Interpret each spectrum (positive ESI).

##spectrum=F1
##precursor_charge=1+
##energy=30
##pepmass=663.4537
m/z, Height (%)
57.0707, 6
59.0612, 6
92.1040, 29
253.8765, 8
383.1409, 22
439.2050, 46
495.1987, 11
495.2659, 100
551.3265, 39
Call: Ion formula C42H64O4P+; adduct and structure open. A better scan would help confirm this. Elutes at 217 s.

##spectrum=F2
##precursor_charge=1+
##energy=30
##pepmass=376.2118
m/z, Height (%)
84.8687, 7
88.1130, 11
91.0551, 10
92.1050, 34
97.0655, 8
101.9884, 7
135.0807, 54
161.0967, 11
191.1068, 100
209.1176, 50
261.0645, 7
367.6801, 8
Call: Likely Bisphenol A (2,3-dihydroxypropyl) glycidyl ether, CC(C)(c1ccc(OCC(O)CO)cc1)c1ccc(OCC2CO2)cc1 (C21H26O5, [M+NH4]+). Elutes at 218 s.
Structure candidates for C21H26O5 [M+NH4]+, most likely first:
  Bisphenol A (2,3-dihydroxypropyl) glycidyl ether, CC(C)(c1ccc(OCC(O)CO)cc1)c1ccc(OCC2CO2)cc1, p=0.86
  something else, p=0.14
Annotated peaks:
  209.1176 C12H17O3+ (*C(C)(C)c1ccc(OCC(O)CO)cc1)
  191.1068 C12H15O2+ (*C(C)(C)c1ccc(OCC2CO2)cc1)
  161.0967 C11H13O+
  135.0807 C9H11O+
  97.0655 C6H9O+
  91.0551 C7H7+

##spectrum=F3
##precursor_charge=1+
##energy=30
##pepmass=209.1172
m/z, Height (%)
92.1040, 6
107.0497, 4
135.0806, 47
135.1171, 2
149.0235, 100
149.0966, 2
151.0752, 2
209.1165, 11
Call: Ion formula C12H17O3+; adduct and structure open. Possibly formed in the source. Some main peaks are unassigned, so the spectrum may be mixed. Elutes at 219 s.

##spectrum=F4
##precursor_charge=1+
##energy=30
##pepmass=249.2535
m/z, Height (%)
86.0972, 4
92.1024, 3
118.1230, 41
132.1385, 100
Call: Fragments with one fitting formula: 132.1385 C7H18NO+, 118.1230 C6H16NO+. No confident formula. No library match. Elutes at 220 s.

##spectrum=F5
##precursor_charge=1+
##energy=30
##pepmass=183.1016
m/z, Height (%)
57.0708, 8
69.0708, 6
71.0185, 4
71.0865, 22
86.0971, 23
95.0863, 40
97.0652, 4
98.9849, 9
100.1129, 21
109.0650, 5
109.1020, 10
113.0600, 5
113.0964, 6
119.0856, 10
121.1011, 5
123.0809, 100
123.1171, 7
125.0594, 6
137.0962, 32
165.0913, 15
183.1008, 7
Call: Losses from the precursor: CH2O2 to 137.0962, C2H4O2 to 123.0809. Fragments with one fitting formula: 123.1171 C9H15+, 121.1011 C9H13+, 119.0856 C9H11+, 109.1020 C8H13+, 95.0863 C7H11+, 71.0865 C5H11+, 69.0708 C5H9+, 57.0708 C4H9+. No confident formula. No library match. The spectrum may be mixed. Elutes at 221 s.

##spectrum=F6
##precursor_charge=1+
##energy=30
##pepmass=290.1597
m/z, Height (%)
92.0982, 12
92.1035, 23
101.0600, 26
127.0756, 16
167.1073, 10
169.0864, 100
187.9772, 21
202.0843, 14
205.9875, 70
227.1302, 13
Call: Ion formula probably C13H24NO6+. The call may need more than this one scan. Elutes at 221 s.
Annotated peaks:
  227.1302 C12H19O4+ (CH5NO2 lost)
  169.0864 C9H13O3+ (C4H11NO3 lost)
  167.1073 C10H15O2+ (C3H9NO4 lost)
  127.0756 C7H11O2+ (C6H13NO4 lost)
  101.0600 C5H9O2+ (C8H15NO4 lost)

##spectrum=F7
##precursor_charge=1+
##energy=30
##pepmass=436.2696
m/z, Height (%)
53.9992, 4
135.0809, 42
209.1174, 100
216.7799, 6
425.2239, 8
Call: Ion formula probably C24H38NO6+. Elutes at 222 s.
Annotated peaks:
  209.1174 C12H17O3+
  135.0809 C9H11O+

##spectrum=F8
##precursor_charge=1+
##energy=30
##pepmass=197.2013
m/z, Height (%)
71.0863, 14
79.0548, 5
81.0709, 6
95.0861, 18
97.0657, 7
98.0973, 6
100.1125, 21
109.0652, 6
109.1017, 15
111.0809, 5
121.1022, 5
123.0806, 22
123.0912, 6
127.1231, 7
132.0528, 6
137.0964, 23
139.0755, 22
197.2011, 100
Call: Ion formula probably C12H25N2+. The call may need more than this one scan. The spectrum may be mixed. Elutes at 222 s.

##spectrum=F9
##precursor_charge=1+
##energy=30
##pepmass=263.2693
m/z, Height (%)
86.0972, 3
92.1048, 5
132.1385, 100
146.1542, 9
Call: Possibly a dimer of the ion at 132.1385. Fragments with one fitting formula: 146.1542 C8H20NO+, 132.1385 C7H18NO+. No confident formula. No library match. Elutes at 222 s.

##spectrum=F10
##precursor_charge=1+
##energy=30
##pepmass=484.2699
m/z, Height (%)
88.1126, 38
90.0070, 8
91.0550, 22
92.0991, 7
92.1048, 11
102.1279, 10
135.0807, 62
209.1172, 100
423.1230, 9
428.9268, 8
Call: Ion formula probably C28H38NO6+. Another ion of the same compound would help confirm this. Elutes at 223 s.
Annotated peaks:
  135.0807 C9H11O+
  102.1279 C6H16N+
  91.0550 C7H7+
  88.1126 C5H14N+

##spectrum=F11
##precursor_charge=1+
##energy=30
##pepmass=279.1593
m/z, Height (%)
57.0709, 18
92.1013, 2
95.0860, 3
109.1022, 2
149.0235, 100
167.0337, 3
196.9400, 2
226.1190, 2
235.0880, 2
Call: Tentatively MEHP, CCCCC(CC)COC(=O)c1ccccc1C(=O)O or a related isomer (C16H22O4, [M+H]+). Elutes at 224 s.
Structure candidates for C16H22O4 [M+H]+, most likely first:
  MEHP, CCCCC(CC)COC(=O)c1ccccc1C(=O)O, p=0.32
  Octyl hydrogen phthalate, CCCCCCCCOC(=O)c1ccccc1C(=O)O, p=0.04
  something else, p=0.64
Annotated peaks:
  149.0235 C8H5O3+ (C8H18O lost)
  57.0709 C4H9+

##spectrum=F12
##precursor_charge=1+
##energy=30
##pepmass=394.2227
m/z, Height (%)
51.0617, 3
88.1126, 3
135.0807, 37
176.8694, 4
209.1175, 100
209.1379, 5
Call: Likely Bisphenol A bis(2,3-dihydroxypropyl) ether, CC(C)(c1ccc(OCC(O)CO)cc1)c1ccc(OCC(O)CO)cc1 (C21H28O6, [M+NH4]+). Elutes at 224 s.
Structure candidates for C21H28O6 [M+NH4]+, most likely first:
  Bisphenol A bis(2,3-dihydroxypropyl) ether, CC(C)(c1ccc(OCC(O)CO)cc1)c1ccc(OCC(O)CO)cc1, p=0.85
  something else, p=0.15
Annotated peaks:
  209.1175 C12H17O3+ (*C(C)(C)c1ccc(OCC(O)CO)cc1)
  135.0807 C9H11O+

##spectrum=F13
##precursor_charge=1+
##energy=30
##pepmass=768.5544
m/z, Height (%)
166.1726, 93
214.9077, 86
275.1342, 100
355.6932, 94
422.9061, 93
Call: Ion formula probably C43H79NO8P+. Some main peaks are unassigned, so the spectrum may be mixed. Elutes at 224 s.

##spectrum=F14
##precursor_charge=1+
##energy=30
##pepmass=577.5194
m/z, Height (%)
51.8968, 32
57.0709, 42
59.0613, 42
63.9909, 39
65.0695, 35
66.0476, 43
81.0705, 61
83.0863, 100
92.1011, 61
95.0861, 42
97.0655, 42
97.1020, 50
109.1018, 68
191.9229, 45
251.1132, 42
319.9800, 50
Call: Ion formula probably C37H69O4+. Elutes at 225 s.
Annotated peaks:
  109.1018 C8H13+
  97.1020 C7H13+
  97.0655 C6H9O+
  95.0861 C7H11+
  83.0863 C6H11+
  81.0705 C6H9+
  57.0709 C4H9+

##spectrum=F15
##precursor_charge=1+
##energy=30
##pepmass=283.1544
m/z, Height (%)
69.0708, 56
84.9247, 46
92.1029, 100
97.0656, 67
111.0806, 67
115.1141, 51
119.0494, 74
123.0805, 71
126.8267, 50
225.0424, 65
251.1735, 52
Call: Ion formula probably C15H23O5+. A better scan would help confirm this. Some main peaks are unassigned, so the spectrum may be mixed. The spectrum may be mixed. Elutes at 226 s.

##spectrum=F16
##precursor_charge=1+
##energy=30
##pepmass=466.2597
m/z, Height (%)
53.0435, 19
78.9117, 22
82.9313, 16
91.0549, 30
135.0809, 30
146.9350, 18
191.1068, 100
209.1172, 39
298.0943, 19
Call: Ion formula probably C28H36NO5+. Another ion of the same compound would help confirm this. Elutes at 226 s.
Annotated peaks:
  191.1068 C12H15O2+
  135.0809 C9H11O+
  91.0549 C7H7+

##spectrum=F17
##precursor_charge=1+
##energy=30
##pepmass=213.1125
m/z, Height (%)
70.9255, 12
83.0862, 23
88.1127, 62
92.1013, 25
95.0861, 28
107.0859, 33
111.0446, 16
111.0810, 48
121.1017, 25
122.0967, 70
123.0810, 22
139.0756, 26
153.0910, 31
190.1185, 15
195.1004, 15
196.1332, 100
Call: Ion formula probably C11H17O4+. The call may need more than this one scan. The spectrum may be mixed. Elutes at 227 s.

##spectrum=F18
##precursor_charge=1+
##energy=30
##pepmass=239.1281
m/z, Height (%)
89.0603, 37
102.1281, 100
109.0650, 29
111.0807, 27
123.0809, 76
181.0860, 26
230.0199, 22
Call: Ion formula probably C13H19O4+. Possibly formed in the source. The spectrum may be mixed. Elutes at 227 s.
Annotated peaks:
  123.0809 C8H11O+ (C5H8O3 lost)
  111.0807 C7H11O+ (C6H8O3 lost)
  109.0650 C7H9O+ (C6H10O3 lost)
  89.0603 C4H9O2+ (C9H10O2 lost)

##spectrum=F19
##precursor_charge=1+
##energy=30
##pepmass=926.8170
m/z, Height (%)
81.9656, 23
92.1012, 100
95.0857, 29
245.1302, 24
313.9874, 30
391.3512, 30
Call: Ion formula probably C59H108NO6+. Some main peaks are unassigned, so the spectrum may be mixed. Elutes at 228 s.

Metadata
Source: Homo sapiens
Acquired on: Thermo Q Exactive Orbitrap
Strain: A375
Material: melanoma cells
Extract: methanol
Method: positive ion mode, C18 reversed phase
Run details: chromatography: Reversed phase; Phenomenex Kinetex C18 (30 x 2.1mm,1.7 um)
Dataset: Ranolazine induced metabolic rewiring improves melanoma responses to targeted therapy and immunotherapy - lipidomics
